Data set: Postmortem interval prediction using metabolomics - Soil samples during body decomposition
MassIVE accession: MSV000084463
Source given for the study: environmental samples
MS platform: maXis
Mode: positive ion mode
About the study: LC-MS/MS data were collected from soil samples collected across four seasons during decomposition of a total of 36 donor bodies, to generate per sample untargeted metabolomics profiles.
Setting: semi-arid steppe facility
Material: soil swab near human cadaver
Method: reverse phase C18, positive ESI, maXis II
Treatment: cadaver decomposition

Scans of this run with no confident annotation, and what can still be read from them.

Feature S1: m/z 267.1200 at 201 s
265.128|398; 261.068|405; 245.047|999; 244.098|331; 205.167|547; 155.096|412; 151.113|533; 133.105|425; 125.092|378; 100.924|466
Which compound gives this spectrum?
Tentative composition C12H20NaO5+. Another ion of the same compound would help confirm this.

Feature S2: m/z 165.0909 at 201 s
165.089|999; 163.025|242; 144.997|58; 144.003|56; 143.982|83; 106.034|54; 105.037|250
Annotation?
Tentative composition C10H13O2+. A better scan would help confirm this.

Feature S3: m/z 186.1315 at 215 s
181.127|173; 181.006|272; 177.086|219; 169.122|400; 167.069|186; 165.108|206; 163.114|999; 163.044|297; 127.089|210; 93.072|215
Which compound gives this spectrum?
By mass alone: 93.072 C7H9+.

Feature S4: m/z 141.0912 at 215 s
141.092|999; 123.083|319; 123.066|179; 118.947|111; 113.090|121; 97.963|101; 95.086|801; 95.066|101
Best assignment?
Composition C8H13O2+; not identified further. A better scan would help confirm this.

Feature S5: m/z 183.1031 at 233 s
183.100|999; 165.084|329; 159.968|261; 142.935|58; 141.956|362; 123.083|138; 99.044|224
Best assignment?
C10H15O3+; most likely C10H14O3 as [M+H]+. No structure assigned.

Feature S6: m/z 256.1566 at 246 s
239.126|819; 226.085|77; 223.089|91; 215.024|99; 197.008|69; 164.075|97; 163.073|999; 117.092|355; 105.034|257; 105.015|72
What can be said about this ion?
C13H22NO4+; most likely C13H18O4 as [M+NH4]+. No structure assigned. Likely class: Benzene and substituted derivatives. A better scan would help confirm this. (p = 0.87).
Assigned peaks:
105.034 C7H5O+
117.092 C6H13O2+
163.073 C10H11O2+ loss of C3H11NO2
239.126 C13H19O4+ loss of NH3

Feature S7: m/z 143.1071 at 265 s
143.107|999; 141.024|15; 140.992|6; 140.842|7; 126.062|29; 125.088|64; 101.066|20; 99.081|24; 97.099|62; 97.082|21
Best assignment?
Tentative composition C8H15O2+.

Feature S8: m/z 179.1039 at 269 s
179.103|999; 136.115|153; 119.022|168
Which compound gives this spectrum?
Composition C9H16NaO2+; not identified further. Another ion of the same compound would help confirm this.

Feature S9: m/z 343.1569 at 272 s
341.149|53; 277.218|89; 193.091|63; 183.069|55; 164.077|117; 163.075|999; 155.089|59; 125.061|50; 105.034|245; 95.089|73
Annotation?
Tentatively Di(propylene glycol) dibenzoate, CC(COCC(C)OC(=O)c1ccccc1)OC(=O)c1ccccc1 or a related isomer (C20H22O5, [M+H]+). A better scan would help confirm this. (p = 0.68).
Assigned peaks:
105.034 C7H5O+
125.061 C7H9O2+
163.075 C10H11O2+
Possible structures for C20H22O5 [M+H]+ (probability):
0.44 Di(propylene glycol) dibenzoate, CC(COCC(C)OC(=O)c1ccccc1)OC(=O)c1ccccc1
0.06 2-(2-benzoyloxypropoxy)propyl benzoate, CC(COC(=O)c1ccccc1)OCC(C)OC(=O)c1ccccc1
0.06 3-(3-benzoyloxypropoxy)propyl benzoate, O=C(OCCCOCCCOC(=O)c1ccccc1)c1ccccc1
0.44 not listed

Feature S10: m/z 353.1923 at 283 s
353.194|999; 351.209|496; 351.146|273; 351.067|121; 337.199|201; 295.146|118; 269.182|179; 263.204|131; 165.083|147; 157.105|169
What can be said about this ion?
Not annotated.

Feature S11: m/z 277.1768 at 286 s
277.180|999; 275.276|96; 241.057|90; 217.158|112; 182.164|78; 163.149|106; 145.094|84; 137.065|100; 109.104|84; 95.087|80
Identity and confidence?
Precursor loses C2H4O2 to 217.158. By mass alone: 163.149 C12H19+, 95.087 C7H11+.

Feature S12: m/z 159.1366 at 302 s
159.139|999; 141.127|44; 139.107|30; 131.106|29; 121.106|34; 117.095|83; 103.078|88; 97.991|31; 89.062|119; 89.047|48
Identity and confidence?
Tentative composition C9H19O2+.

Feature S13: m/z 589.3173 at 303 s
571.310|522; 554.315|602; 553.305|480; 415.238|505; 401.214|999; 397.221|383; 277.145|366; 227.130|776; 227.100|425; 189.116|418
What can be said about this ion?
Composition C29H49O12+; not identified further. A better scan would help confirm this.

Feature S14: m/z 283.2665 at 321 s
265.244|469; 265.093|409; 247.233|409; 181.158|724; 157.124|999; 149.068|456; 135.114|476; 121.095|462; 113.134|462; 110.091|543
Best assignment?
By mass alone: 157.124 C9H17O2+, 113.134 C8H17+.

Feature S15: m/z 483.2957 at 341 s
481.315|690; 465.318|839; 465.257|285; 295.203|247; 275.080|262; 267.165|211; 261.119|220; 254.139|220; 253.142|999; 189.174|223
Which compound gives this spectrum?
Composition C24H44NaO8+; not identified further. Another ion of the same compound would help confirm this. Some main peaks are unassigned, so the spectrum may be mixed.

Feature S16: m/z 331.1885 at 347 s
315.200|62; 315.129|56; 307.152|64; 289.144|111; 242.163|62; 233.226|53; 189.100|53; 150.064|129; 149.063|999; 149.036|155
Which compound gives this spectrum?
Composition C18H28NaO4+; not identified further. Another ion of the same compound would help confirm this. Some main peaks are unassigned, so the spectrum may be mixed.

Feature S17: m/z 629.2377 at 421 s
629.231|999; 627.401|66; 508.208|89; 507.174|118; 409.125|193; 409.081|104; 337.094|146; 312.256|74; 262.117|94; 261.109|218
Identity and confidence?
Tentative composition C36H37O10+. Another ion of the same compound would help confirm this.

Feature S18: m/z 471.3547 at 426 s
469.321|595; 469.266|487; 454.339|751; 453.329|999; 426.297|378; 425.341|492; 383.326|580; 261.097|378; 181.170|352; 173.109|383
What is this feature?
Precursor loses C2H7N to 426.297.

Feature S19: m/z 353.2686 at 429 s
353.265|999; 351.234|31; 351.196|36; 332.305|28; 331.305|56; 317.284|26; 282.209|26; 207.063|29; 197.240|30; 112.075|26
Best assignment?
Tentative composition C19H38NaO4+. Another ion of the same compound would help confirm this.

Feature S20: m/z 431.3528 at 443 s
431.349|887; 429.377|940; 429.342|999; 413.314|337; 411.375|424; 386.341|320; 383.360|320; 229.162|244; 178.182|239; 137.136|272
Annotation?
No confident match or formula.

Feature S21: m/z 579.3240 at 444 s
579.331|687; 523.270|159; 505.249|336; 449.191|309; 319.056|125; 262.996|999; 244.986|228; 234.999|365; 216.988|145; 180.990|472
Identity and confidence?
Tentative composition C28H52O10P+. (p = 0.67).
Assigned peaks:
180.990 C4H6O6P+
216.988 C7H6O6P+
234.999 C7H8O7P+
244.986 C8H6O7P+
449.191 C20H34O9P+
523.270 C24H44O10P+ loss of C4H8
579.331 precursor

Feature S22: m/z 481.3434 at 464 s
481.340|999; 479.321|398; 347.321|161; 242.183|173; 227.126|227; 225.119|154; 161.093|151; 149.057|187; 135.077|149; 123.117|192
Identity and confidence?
Not annotated.

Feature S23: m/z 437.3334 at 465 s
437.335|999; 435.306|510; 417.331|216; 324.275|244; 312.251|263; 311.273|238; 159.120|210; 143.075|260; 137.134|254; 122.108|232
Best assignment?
Precursor loses HF to 417.331. By mass alone: 137.134 C10H17+.

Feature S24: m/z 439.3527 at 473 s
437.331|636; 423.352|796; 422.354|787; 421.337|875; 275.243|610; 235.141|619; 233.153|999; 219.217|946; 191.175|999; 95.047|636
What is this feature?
Tentative composition C30H47O2+. A better scan would help confirm this. Some main peaks are unassigned, so the spectrum may be mixed.

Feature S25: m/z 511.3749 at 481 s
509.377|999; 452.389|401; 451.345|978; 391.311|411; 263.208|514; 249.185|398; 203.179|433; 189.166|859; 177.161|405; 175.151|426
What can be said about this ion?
Tentative composition C33H51O4+. A better scan would help confirm this. Some main peaks are unassigned, so the spectrum may be mixed.

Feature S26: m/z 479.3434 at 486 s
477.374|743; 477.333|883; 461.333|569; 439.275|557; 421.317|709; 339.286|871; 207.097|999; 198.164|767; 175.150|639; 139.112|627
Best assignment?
Tentative composition C30H48NaO3+. Another ion of the same compound would help confirm this.
